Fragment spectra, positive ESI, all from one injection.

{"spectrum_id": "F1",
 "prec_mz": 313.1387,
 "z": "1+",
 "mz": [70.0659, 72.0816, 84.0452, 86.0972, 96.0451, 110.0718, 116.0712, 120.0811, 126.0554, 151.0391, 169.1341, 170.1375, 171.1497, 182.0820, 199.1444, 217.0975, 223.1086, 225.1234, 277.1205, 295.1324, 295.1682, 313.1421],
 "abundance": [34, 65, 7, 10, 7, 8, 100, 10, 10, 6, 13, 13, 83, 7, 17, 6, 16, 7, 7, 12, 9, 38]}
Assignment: Likely formula C14H20N2O6 ([M+H]+, ion C14H21N2O6+). It comes off at 377 s.
Annotated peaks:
m/z 70.0659 C4H8N+
m/z 72.0816 C4H10N+
m/z 84.0452 C4H6NO+
m/z 86.0972 C5H12N+
m/z 96.0451 C5H6NO+
m/z 116.0712 C5H10NO2+ loss of C9H11NO4
m/z 120.0811 C8H10N+ loss of C6H11NO6
m/z 126.0554 C6H8NO2+ loss of C8H13NO4
m/z 151.0391 C8H7O3+ loss of C6H14N2O3
m/z 169.1341 C9H17N2O+ loss of C5H4O5
m/z 182.0820 C9H12NO3+ loss of C5H9NO3
m/z 199.1444 C10H19N2O2+ loss of C4H2O4
m/z 217.0975 C12H13N2O2+ loss of C2H8O4
m/z 223.1086 C11H15N2O3+ loss of C3H6O3
m/z 277.1205 C14H17N2O4+ loss of 2 H2O
m/z 313.1421 C14H21N2O6+ precursor

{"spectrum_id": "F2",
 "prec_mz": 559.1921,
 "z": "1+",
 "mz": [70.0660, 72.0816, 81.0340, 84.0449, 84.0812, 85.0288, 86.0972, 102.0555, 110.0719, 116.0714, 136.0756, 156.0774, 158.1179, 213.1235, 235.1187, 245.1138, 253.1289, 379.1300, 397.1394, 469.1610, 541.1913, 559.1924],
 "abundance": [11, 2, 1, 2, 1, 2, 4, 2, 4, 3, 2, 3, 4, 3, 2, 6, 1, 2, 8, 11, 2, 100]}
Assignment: Neutral losses: C6H12O6 to 379.1300. By mass alone: 158.1179 C8H16NO2+, 156.0774 C6H10N3O2+, 116.0714 C5H10NO2+, 110.0719 C5H8N3+, 102.0555 C4H8NO2+, 86.0972 C5H12N+, 85.0288 C4H5O2+, 84.0812 C5H10N+, 84.0449 C4H6NO+, 81.0340 C5H5O+, 72.0816 C4H10N+. Often a marker: 110.0719 (histidine immonium), 86.0972 (leucine or isoleucine immonium), 84.0449 (glutamate or glutamine fragment); isomers are possible. It comes off at 377 s.

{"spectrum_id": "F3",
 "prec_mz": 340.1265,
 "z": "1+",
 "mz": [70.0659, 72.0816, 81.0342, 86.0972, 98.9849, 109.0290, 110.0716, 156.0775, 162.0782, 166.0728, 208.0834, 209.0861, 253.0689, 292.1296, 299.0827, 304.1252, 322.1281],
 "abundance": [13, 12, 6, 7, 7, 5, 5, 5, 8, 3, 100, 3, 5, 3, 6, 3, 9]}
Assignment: By mass alone: 162.0782 C7H8N5+, 109.0290 C6H5O2+, 86.0972 C5H12N+, 81.0342 C5H5O+, 72.0816 C4H10N+, 70.0659 C4H8N+. It comes off at 377 s.

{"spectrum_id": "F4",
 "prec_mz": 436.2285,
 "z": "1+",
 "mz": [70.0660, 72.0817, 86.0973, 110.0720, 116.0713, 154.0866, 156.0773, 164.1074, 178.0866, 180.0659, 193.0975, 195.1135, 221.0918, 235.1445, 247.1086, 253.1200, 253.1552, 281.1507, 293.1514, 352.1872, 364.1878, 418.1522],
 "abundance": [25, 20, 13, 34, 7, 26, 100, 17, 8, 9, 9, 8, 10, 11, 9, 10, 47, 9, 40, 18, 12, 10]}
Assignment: Best ion formula, uncertain: C18H34N3O9+. Another ion of the same compound would help confirm this. It comes off at 377 s.
Annotated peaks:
m/z 70.0660 C4H8N+
m/z 72.0817 C4H10N+
m/z 86.0973 C5H12N+
m/z 110.0720 C5H8N3+
m/z 116.0713 C5H10NO2+
m/z 154.0866 C8H12NO2+
m/z 156.0773 C6H10N3O2+
m/z 164.1074 C10H14NO+
m/z 178.0866 C10H12NO2+
m/z 180.0659 C9H10NO3+
m/z 193.0975 C10H13N2O2+
m/z 195.1135 C10H15N2O2+
m/z 235.1445 C13H19N2O2+
m/z 253.1552 C13H21N2O3+ loss of C5H13NO6
m/z 293.1514 C15H21N2O4+ loss of C3H13NO5
m/z 352.1872 C17H26N3O5+ loss of CH8O4
m/z 364.1878 C18H26N3O5+ loss of H8O4

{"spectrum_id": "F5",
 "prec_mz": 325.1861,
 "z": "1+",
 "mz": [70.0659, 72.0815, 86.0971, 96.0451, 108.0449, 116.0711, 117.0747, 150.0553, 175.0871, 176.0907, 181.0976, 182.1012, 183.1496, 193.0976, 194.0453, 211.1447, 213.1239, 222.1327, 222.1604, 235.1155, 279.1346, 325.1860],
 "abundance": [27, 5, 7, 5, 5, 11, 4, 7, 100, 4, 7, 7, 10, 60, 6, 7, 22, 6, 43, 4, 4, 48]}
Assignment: Best ion formula, uncertain: C15H25N4O4+. It comes off at 377 s.
Annotated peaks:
m/z 70.0659 C4H8N+
m/z 72.0815 C4H10N+
m/z 86.0971 C5H12N+
m/z 96.0451 C5H6NO+
m/z 108.0449 C6H6NO+
m/z 116.0711 C5H10NO2+
m/z 150.0553 C8H8NO2+ loss of C7H17N3O2
m/z 175.0871 C10H11N2O+ loss of C5H14N2O3
m/z 181.0976 C9H13N2O2+ loss of C6H12N2O2
m/z 183.1496 C10H19N2O+ loss of C5H6N2O3
m/z 193.0976 C10H13N2O2+ loss of C5H12N2O2
m/z 194.0453 C9H8NO4+ loss of C6H17N3
m/z 211.1447 C11H19N2O2+ loss of C4H6N2O2
m/z 213.1239 C10H17N2O3+ loss of C5H8N2O
m/z 222.1604 C12H20N3O+ loss of C3H5NO3
m/z 325.1860 C15H25N4O4+ precursor

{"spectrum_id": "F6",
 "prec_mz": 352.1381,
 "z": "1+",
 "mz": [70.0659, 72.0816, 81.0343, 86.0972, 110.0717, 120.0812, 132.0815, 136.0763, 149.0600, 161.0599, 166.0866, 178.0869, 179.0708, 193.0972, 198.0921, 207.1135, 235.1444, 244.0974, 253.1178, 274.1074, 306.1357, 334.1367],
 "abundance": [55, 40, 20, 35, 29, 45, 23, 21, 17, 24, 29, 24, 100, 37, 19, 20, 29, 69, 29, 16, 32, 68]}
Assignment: Neutral losses: C8H13NO5 to 149.0600. By mass alone: 136.0763 C8H10NO+, 132.0815 C9H10N+, 120.0812 C8H10N+, 110.0717 C5H8N3+, 86.0972 C5H12N+, 81.0343 C5H5O+, 72.0816 C4H10N+, 70.0659 C4H8N+. Often a marker: 136.0763 (tyrosine immonium), 120.0812 (phenylalanine immonium), 110.0717 (histidine immonium); isomers are possible. It comes off at 378 s.

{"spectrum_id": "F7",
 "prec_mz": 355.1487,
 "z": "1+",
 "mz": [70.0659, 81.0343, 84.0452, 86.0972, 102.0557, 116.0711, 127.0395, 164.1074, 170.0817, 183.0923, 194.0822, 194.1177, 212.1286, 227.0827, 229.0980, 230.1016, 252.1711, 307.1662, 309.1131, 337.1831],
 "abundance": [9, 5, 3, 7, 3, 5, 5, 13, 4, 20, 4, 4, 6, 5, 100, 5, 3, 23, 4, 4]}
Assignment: By mass alone: 164.1074 C10H14NO+, 127.0395 C6H7O3+, 116.0711 C5H10NO2+, 86.0972 C5H12N+, 70.0659 C4H8N+. Ranked ion formulas (unconfirmed): C16H23N2O7+ 0.40. It comes off at 378 s.

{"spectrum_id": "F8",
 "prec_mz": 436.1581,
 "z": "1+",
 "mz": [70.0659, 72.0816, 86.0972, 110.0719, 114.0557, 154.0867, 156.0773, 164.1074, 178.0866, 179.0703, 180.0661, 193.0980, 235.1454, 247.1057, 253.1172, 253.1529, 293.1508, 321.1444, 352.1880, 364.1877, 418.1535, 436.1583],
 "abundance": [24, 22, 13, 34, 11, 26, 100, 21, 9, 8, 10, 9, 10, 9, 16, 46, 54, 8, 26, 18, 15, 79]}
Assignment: By mass alone: 164.1074 C10H14NO+, 156.0773 C6H10N3O2+, 154.0867 C8H12NO2+, 114.0557 C5H8NO2+, 110.0719 C5H8N3+, 86.0972 C5H12N+, 72.0816 C4H10N+, 70.0659 C4H8N+. Often a marker: 110.0719 (histidine immonium), 70.0659 (proline immonium); isomers are possible. It comes off at 378 s.

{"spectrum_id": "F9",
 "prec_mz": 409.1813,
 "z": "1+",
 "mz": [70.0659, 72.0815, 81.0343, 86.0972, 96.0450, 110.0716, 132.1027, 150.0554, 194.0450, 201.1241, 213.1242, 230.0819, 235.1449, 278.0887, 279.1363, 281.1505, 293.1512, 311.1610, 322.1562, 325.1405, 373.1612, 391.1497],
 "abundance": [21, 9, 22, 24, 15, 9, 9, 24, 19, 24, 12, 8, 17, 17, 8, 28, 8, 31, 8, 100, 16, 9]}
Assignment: Neutral losses: 2 H2O to 373.1612. Ranked ion formulas (unconfirmed): C16H29N2O10+ 0.75. The first would be C16H28N2O10 as [M+H]+. Under C16H29N2O10+: fragment formulas: 373.1612 C16H25N2O8+, 325.1405 C15H21N2O6+, 311.1610 C15H23N2O5+, 293.1512 C15H21N2O4+, 281.1505 C14H21N2O4+, 278.0887 C10H16NO8+, 235.1449 C13H19N2O2+, 230.0819 C13H12NO3+, 213.1242 C10H17N2O3+, 201.1241 C9H17N2O3+, 194.0450 C9H8NO4+, 150.0554 C8H8NO2+, 132.1027 C6H14NO2+, 96.0450 C5H6NO+, 86.0972 C5H12N+, 81.0343 C5H5O+, 72.0815 C4H10N+, 70.0659 C4H8N+. It comes off at 378 s.

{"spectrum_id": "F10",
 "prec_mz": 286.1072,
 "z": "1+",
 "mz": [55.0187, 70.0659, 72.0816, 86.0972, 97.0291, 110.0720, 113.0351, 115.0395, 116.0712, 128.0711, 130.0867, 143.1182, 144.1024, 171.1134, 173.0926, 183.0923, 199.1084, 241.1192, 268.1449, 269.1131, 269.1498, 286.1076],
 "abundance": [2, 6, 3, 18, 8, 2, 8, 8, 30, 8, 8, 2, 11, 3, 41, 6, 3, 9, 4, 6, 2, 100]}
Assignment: Best ion formula, uncertain: C16H16NO4+. The call may need more than this one scan. It comes off at 378 s.

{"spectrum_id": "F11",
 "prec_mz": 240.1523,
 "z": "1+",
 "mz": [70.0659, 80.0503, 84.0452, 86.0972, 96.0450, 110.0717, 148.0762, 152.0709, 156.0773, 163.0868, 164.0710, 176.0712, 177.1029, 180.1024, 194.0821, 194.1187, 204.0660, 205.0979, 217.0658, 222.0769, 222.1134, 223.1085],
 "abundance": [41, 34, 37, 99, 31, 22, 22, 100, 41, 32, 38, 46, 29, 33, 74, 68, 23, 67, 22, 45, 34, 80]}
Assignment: By mass alone: 110.0717 C5H8N3+, 86.0972 C5H12N+, 80.0503 C5H6N+, 70.0659 C4H8N+. Often a marker: 110.0717 (histidine immonium), 86.0972 (leucine or isoleucine immonium), 70.0659 (proline immonium); isomers are possible. It comes off at 378 s.

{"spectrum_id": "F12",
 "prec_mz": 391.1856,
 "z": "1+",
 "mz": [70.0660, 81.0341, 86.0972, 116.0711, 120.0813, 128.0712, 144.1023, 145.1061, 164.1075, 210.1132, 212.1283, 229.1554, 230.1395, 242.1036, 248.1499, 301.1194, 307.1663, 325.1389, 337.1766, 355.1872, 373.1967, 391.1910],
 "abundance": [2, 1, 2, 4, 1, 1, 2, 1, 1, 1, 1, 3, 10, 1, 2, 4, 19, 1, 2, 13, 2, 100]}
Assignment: By mass alone: 164.1075 C10H14NO+, 144.1023 C7H14NO2+, 116.0711 C5H10NO2+, 86.0972 C5H12N+, 70.0660 C4H8N+. Ranked ion formulas (unconfirmed): C20H27N2O6+ 0.23. It comes off at 378 s.

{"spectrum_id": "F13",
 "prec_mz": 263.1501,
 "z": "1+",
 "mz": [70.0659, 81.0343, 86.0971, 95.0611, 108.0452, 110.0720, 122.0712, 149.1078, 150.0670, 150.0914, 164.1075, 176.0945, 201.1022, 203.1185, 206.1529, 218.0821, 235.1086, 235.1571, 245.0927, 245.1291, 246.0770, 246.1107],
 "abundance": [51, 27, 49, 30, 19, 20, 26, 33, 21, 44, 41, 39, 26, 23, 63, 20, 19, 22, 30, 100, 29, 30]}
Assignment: Neutral losses: CO to 235.1571. By mass alone: 164.1075 C10H14NO+, 149.1078 C9H13N2+, 110.0720 C5H8N3+, 108.0452 C6H6NO+, 95.0611 C5H7N2+, 86.0971 C5H12N+, 70.0659 C4H8N+. Often a marker: 110.0720 (histidine immonium), 86.0971 (leucine or isoleucine immonium), 70.0659 (proline immonium); isomers are possible. It comes off at 378 s.

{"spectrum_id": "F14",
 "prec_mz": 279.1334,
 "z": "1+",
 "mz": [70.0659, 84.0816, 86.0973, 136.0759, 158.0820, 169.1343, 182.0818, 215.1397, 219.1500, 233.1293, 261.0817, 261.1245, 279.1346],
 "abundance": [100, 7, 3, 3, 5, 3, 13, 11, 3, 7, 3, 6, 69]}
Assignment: Composition C14H19N2O4+; not identified further. This scan alone may not settle the call. It comes off at 378 s.
Annotated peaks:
m/z 70.0659 C4H8N+
m/z 84.0816 C5H10N+ loss of C9H9NO4
m/z 158.0820 C7H12NO3+ loss of C7H7NO
m/z 182.0818 C9H12NO3+ loss of C5H7NO
m/z 233.1293 C13H17N2O2+ loss of CH2O2
m/z 261.1245 C14H17N2O3+ loss of H2O
m/z 279.1346 C14H19N2O4+ precursor

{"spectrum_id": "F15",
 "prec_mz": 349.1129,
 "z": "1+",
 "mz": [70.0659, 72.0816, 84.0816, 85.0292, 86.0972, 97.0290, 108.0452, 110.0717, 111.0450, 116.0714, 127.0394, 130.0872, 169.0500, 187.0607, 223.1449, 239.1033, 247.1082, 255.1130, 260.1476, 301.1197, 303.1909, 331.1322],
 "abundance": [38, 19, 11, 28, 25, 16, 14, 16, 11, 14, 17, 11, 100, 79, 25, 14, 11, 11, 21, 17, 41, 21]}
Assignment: Neutral losses: C6H10O5 to 187.0607, C6H12O6 to 169.0500. By mass alone: 130.0872 C6H12NO2+, 127.0394 C6H7O3+, 116.0714 C5H10NO2+, 111.0450 C6H7O2+, 110.0717 C5H8N3+, 108.0452 C6H6NO+, 97.0290 C5H5O2+, 86.0972 C5H12N+, 85.0292 C4H5O2+, 84.0816 C5H10N+, 72.0816 C4H10N+, 70.0659 C4H8N+. Often a marker: 110.0717 (histidine immonium), 86.0972 (leucine or isoleucine immonium), 70.0659 (proline immonium); isomers are possible. It comes off at 378 s.

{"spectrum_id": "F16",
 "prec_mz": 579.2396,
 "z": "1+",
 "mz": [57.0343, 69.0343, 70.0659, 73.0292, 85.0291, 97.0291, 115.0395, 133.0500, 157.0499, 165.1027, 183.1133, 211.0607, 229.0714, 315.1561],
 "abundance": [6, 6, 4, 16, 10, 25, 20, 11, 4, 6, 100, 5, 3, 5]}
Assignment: Ranked ion formulas (unconfirmed): C24H39N2O14+ 0.53. Under C24H39N2O14+: fragment formulas: 315.1561 C14H23N2O6+, 211.0607 C10H11O5+, 183.1133 C9H15N2O2+, 165.1027 C9H13N2O+, 157.0499 C7H9O4+, 133.0500 C5H9O4+, 115.0395 C5H7O3+, 97.0291 C5H5O2+, 85.0291 C4H5O2+, 73.0292 C3H5O2+, 69.0343 C4H5O+, 57.0343 C3H5O+. It comes off at 379 s.

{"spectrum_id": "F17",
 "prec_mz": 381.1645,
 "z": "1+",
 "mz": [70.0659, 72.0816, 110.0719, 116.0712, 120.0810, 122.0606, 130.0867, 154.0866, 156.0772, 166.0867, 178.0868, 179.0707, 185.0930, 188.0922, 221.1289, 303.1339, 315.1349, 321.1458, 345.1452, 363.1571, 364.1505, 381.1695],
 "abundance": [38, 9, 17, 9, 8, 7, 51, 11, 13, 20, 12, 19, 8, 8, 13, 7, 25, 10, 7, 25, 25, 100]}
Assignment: Best ion formula, uncertain: C18H25N2O7+. It comes off at 379 s.
Annotated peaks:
m/z 70.0659 C4H8N+
m/z 72.0816 C4H10N+
m/z 116.0712 C5H10NO2+
m/z 120.0810 C8H10N+
m/z 122.0606 C7H8NO+
m/z 130.0867 C6H12NO2+
m/z 154.0866 C8H12NO2+
m/z 166.0867 C9H12NO2+
m/z 178.0868 C10H12NO2+
m/z 179.0707 C10H11O3+
m/z 185.0930 C8H13N2O3+ loss of C10H12O4
m/z 188.0922 C8H14NO4+ loss of C10H11NO3
m/z 221.1289 C12H17N2O2+ loss of C6H8O5
m/z 315.1349 C17H19N2O4+ loss of CH6O3
m/z 321.1458 C16H21N2O5+ loss of C2H4O2
m/z 345.1452 C18H21N2O5+ loss of 2 H2O
m/z 363.1571 C18H23N2O6+ loss of H2O
m/z 381.1695 C18H25N2O7+ precursor

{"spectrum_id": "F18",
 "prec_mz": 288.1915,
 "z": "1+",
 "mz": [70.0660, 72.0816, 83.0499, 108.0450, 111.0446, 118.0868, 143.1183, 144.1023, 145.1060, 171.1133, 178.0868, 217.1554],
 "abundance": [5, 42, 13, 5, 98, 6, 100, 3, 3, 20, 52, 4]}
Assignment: Best ion formula, uncertain: C13H26N3O4+. It comes off at 379 s.
Annotated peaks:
m/z 70.0660 C4H8N+
m/z 72.0816 C4H10N+
m/z 83.0499 C5H7O+
m/z 108.0450 C6H6NO+ loss of C7H20N2O3
m/z 111.0446 C6H7O2+ loss of C7H19N3O2
m/z 118.0868 C5H12NO2+ loss of C8H14N2O2
m/z 143.1183 C7H15N2O+ loss of C6H11NO3
m/z 171.1133 C8H15N2O2+ loss of C5H11NO2
m/z 178.0868 C10H12NO2+ loss of C3H14N2O2
m/z 217.1554 C10H21N2O3+ loss of C3H5NO

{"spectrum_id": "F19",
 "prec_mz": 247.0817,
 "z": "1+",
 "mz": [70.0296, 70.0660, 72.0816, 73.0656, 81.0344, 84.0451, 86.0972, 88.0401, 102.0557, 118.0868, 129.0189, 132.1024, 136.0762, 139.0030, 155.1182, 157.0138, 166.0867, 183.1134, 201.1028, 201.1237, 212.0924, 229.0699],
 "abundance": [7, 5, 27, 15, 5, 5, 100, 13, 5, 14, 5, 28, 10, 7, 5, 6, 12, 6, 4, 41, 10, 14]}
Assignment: By mass alone: 157.0138 C6H5O5+, 136.0762 C8H10NO+, 129.0189 C5H5O4+, 102.0557 C4H8NO2+, 88.0401 C3H6NO2+, 84.0451 C4H6NO+, 73.0656 C4H9O+, 72.0816 C4H10N+, 70.0296 C3H4NO+. It comes off at 379 s.

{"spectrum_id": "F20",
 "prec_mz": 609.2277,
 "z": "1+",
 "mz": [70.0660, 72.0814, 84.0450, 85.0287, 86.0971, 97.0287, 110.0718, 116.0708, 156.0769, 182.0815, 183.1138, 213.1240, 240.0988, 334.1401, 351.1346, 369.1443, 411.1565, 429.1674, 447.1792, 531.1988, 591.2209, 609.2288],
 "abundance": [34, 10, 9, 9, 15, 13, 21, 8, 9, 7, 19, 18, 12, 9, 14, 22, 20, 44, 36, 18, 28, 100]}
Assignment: Neutral losses: H2O to 591.2209, C6H12O6 to 429.1674. By mass alone: 116.0708 C5H10NO2+, 110.0718 C5H8N3+, 97.0287 C5H5O2+, 86.0971 C5H12N+, 85.0287 C4H5O2+, 84.0450 C4H6NO+, 72.0814 C4H10N+. Often a marker: 110.0718 (histidine immonium), 86.0971 (leucine or isoleucine immonium), 84.0450 (glutamate or glutamine fragment); isomers are possible. It comes off at 379 s.

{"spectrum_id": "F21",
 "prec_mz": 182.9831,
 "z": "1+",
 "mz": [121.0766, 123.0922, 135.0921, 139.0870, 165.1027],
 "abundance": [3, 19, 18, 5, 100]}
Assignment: Unknown. It comes off at 379 s.

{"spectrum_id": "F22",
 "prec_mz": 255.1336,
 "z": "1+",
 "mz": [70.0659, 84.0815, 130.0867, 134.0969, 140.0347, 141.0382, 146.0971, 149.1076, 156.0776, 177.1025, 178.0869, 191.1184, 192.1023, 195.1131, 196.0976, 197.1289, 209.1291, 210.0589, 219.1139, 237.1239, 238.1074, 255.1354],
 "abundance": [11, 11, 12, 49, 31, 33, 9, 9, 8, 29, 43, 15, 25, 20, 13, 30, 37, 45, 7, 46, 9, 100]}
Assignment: Likely formula C12H18N2O4 ([M+H]+, ion C12H19N2O4+). It comes off at 379 s.
Annotated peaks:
m/z 70.0659 C4H8N+ loss of C8H11NO4
m/z 84.0815 C5H10N+ loss of C7H9NO4
m/z 130.0867 C6H12NO2+ loss of C6H7NO2
m/z 134.0969 C9H12N+ loss of C3H7NO4
m/z 140.0347 C6H6NO3+ loss of C6H13NO
m/z 146.0971 C10H12N+ loss of C2H7NO4
m/z 149.1076 C9H13N2+ loss of C3H6O4
m/z 177.1025 C10H13N2O+ loss of C2H6O3
m/z 178.0869 C10H12NO2+ loss of C2H7NO2
m/z 191.1184 C11H15N2O+ loss of CH2O2 + H2O
m/z 192.1023 C11H14NO2+ loss of CH5NO2
m/z 195.1131 C10H15N2O2+ loss of C2H4O2
m/z 196.0976 C10H14NO3+ loss of C2H5NO
m/z 197.1289 C10H17N2O2+ loss of C2H2O2
m/z 209.1291 C11H17N2O2+ loss of CH2O2
m/z 219.1139 C12H15N2O2+ loss of 2 H2O
m/z 237.1239 C12H17N2O3+ loss of H2O
m/z 255.1354 C12H19N2O4+ precursor

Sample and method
Source given for the study: cereal vinegar sediment (food)
MS platform: Q Exactive HF-X
Study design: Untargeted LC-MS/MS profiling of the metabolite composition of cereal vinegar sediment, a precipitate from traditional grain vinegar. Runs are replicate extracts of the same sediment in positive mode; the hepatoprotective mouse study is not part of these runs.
Run details: method: positive mode, HSS T3, Q Exactive HF-X; extract: 80% methanol; material: cereal vinegar sediment
Title: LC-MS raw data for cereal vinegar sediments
